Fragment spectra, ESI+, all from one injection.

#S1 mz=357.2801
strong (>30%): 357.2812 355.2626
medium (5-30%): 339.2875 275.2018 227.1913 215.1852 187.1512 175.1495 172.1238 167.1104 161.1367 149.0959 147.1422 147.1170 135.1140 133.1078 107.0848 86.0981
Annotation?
Low-mass fragments fit 147.1170 C11H15+, 107.0848 C8H11+. Candidate ion formulas, none certain: C24H37O2+, score 0.41. Elutes at 6.5 min.

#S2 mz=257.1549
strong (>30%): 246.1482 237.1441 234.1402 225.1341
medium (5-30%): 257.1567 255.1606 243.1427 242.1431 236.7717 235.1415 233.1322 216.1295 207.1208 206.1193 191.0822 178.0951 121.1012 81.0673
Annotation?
Low-mass fragments fit 121.1012 C9H13+. Elutes at 6.9 min.

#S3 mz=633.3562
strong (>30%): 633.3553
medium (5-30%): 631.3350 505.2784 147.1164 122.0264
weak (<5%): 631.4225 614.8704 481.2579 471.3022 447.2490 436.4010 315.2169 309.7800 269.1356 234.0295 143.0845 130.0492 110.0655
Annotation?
Mass differences fit C6H10O5 to 471.3022. Low-mass fragments fit 147.1164 C11H15+, 130.0492 C5H8NO3+. Elutes at 6.6 min.

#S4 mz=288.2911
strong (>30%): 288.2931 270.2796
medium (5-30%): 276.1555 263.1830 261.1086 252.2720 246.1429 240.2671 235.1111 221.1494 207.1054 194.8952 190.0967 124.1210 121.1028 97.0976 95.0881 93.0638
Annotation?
Mass differences fit H2O to 270.2796. Candidate ion formulas, none certain: C17H38NO2+, score 0.25. Elutes at 6.7 min.

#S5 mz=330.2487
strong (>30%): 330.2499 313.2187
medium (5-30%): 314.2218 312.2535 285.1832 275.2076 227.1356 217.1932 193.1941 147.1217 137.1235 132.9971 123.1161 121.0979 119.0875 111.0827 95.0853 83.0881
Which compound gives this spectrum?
Low-mass fragments fit 123.1161 C9H15+, 95.0853 C7H11+. Elutes at 6.7 min.

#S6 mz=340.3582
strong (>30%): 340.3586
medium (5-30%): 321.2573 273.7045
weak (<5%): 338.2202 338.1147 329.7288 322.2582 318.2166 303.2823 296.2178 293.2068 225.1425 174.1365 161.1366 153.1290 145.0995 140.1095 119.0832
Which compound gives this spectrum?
Ion formula probably C22H46NO+. A better scan would help confirm this. Elutes at 6.9 min.

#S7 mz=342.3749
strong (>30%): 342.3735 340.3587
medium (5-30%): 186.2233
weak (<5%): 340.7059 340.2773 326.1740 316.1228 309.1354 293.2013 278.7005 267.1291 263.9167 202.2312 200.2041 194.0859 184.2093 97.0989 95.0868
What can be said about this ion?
Ion formula probably C22H48NO+. Elutes at 6.9 min.

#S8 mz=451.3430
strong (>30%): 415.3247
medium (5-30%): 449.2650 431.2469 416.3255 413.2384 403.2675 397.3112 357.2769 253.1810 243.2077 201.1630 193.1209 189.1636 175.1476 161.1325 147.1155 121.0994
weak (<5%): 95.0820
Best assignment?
Ion formula probably C27H47O5+. A better scan would help confirm this. Elutes at 6.7 min.

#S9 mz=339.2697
strong (>30%): 339.2688 [precursor] 321.2561 [C24H33+ (H2O lost)]
medium (5-30%): 337.2449 322.2565 321.2085 289.9508 281.2310 243.1753 [C17H23O+ (C7H12 lost)] 239.1785 [C18H23+] 211.1510 200.2017 187.1456 186.2266 169.1078 159.1173 [C12H15+] 147.1172 [C11H15+] 135.1152
weak (<5%): 199.1455
Which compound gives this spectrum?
Ion formula probably C24H35O+. Estimated probability 0.61. Elutes at 6.8 min.

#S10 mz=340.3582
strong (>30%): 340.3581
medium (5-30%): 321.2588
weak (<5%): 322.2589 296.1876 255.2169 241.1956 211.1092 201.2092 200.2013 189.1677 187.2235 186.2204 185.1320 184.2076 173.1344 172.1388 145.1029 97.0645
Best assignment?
Ion formula probably C22H46NO+. Elutes at 6.9 min.

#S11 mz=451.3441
strong (>30%): 415.3221 [C27H43O3+ (2 H2O lost)]
medium (5-30%): 449.2578 431.2498 417.3320 416.3239 403.2806 397.3079 [C27H41O2+ (3 H2O lost)] 395.3079 357.2834 313.2784 243.2104 [C18H27+] 215.1840 173.1341 161.1320 [C12H17+] 149.1336 147.1147 135.1163 [C10H15+] 121.1022
Best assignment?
Likely formula C27H46O5 ([M+H]+, ion C27H47O5+). Estimated probability 0.71. Elutes at 6.7 min.

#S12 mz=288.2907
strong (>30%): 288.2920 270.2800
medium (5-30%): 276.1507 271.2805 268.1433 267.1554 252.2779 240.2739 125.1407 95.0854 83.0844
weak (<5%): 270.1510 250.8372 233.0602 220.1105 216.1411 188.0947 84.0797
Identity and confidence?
Mass differences fit H2O to 270.2800. Candidate ion formulas, none certain: C17H38NO2+, score 0.55. Top candidate: [M+H]+ of C17H37NO2. Under C17H38NO2+: peaks explained: 270.2800 C17H36NO+, 95.0854 C7H11+. Elutes at 6.7 min.

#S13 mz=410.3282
strong (>30%): 357.2800 [C24H37O2+ (2 H2O + NH3 lost)]
medium (5-30%): 408.3164 375.2901 [C24H39O3+ (H2O + NH3 lost)] 358.2849 355.2648 339.2657 215.1766 195.1409 175.1470 147.1147
weak (<5%): 395.2272 356.2647 321.2666 167.1051 161.1315 [C12H17+] 148.1159 129.1013 84.0791
What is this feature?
[M+NH4]+ of C24H40O4; a weak lead is ChenoDeoxyCholic acid, CC(CCC(=O)O)C1CCC2C3C(O)CC4CC(O)CCC4(C)C3CCC12C or something close to it. Likely class: Steroids and steroid derivatives. A better scan would help confirm this. Estimated probability 0.52. Elutes at 6.9 min.
Ranked candidates for C24H40O4 [M+NH4]+: 6% ChenoDeoxyCholic acid, CC(CCC(=O)O)C1CCC2C3C(O)CC4CC(O)CCC4(C)C3CCC12C; 5% Hyodeoxycholic acid, CC(CCC(=O)O)C1CCC2C3CC(O)C4CC(O)CCC4(C)C3CCC12C; 3% Deoxycholic acid, CC(CCC(=O)O)C1CCC2C3CCC4CC(O)CCC4(C)C3CC(O)C12C; 86% none of these

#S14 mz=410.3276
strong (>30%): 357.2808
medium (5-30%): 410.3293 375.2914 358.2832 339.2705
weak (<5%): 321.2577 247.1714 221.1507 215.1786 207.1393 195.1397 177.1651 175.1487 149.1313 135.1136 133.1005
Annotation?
Ion formula C24H44NO4+; adduct and structure open. A better scan would help confirm this. Elutes at 6.8 min.

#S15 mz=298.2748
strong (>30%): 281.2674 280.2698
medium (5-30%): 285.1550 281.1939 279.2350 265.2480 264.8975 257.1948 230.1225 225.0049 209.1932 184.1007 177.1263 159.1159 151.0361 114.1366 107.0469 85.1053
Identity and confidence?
Ion formula probably C18H36NO2+. Much of the strong signal is not assigned to this ion. Elutes at 6.5 min.

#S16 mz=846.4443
strong (>30%): 437.1944 [C26H29O6+]
medium (5-30%): 438.1998 432.2380 [C24H34NO6+] 416.2172 415.2135 [C27H29NO3+•] 281.1399 135.0805 [C9H11O+] 119.0850 [C9H11+]
weak (<5%): 433.2408
What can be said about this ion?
[2M+NH4]+ of C24H30O6; a weak lead is Austinoneol, C=C1C2(C)CC3=C(C)C4(C=CC(=O)OC4(C)C)CCC3(C)C1(C(=O)OC)C(=O)C2O or something close to it. This ion alone may not settle the call. Estimated probability 0.51. Elutes at 6.5 min.

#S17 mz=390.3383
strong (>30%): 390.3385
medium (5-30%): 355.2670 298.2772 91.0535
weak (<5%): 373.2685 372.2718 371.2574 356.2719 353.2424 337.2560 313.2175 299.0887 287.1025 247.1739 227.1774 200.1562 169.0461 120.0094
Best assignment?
Ion formula probably C25H44NO2+. Elutes at 6.5 min.

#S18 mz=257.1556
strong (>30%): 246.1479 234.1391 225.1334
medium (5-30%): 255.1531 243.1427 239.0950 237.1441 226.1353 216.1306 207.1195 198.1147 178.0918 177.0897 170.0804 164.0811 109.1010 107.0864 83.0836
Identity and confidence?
Low-mass fragments fit 109.1010 C8H13+. Elutes at 6.8 min.

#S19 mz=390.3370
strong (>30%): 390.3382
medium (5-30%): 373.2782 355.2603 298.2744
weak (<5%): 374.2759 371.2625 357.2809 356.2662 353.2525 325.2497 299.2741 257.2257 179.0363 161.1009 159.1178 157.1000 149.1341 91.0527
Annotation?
Ion formula probably C25H44NO2+. Elutes at 6.5 min.

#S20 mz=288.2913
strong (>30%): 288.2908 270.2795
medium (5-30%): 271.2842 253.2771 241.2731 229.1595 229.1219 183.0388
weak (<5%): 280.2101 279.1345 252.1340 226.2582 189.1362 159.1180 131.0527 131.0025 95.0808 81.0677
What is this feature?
Ion formula probably C17H38NO2+. Elutes at 6.6 min.

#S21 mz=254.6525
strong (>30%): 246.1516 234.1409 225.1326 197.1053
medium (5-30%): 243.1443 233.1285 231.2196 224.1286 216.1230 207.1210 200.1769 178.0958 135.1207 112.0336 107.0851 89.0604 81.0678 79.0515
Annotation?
Unassigned. Elutes at 6.9 min.

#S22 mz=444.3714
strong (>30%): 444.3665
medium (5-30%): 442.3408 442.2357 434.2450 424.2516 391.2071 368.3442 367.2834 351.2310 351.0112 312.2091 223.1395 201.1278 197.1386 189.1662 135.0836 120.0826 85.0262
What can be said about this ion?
Ion formula probably C25H50NO5+. A better scan would help confirm this. Elutes at 6.6 min.

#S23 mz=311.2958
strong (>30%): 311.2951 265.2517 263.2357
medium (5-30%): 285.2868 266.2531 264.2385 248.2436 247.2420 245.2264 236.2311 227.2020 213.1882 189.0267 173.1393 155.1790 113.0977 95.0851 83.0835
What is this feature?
Ion formula probably C20H39O2+. Much of the strong signal is not assigned to this ion. Elutes at 6.5 min.

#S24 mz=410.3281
strong (>30%): 357.2796 [C24H37O2+ (2 H2O + NH3 lost)]
medium (5-30%): 408.2715 385.1915 375.2930 359.2396 358.2846 355.2455 339.2714 275.2067 243.1770 239.1245 238.2582 196.1796 195.1359 159.1161 [C12H15+] 147.1150 130.0866 84.0794
Best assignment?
[M+NH4]+ of C24H40O4; a weak lead is ChenoDeoxyCholic acid, CC(CCC(=O)O)C1CCC2C3C(O)CC4CC(O)CCC4(C)C3CCC12C or something close to it. Likely class: Steroids and steroid derivatives. Estimated probability 0.56. Elutes at 6.9 min.
Ranked candidates for C24H40O4 [M+NH4]+: 7% Hyodeoxycholic acid, CC(CCC(=O)O)C1CCC2C3CC(O)C4CC(O)CCC4(C)C3CCC12C; 5% ChenoDeoxyCholic acid, CC(CCC(=O)O)C1CCC2C3C(O)CC4CC(O)CCC4(C)C3CCC12C; 4% Deoxycholic acid, CC(CCC(=O)O)C1CCC2C3CCC4CC(O)CCC4(C)C3CC(O)C12C; 84% none of these

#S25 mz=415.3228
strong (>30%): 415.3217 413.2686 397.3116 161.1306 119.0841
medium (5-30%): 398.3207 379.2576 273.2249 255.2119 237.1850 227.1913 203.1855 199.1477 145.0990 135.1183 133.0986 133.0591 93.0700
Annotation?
Ion formula probably C27H43O3+. Elutes at 6.4 min.

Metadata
Organism: Mus musculus
Instrument: maXis
Preparation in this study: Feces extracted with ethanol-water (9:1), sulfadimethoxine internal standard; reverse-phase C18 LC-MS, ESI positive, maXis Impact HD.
Run details: genotype: Iga knockout; time: 6 months; material: feces; antibiotics: none; strain: C57Bl/6; extract: ethanol-water (9:1); health: obese no IgA; treatment: high-fat diet; method: reverse phase C18, ESI positive, maXis Impact HD
Dataset: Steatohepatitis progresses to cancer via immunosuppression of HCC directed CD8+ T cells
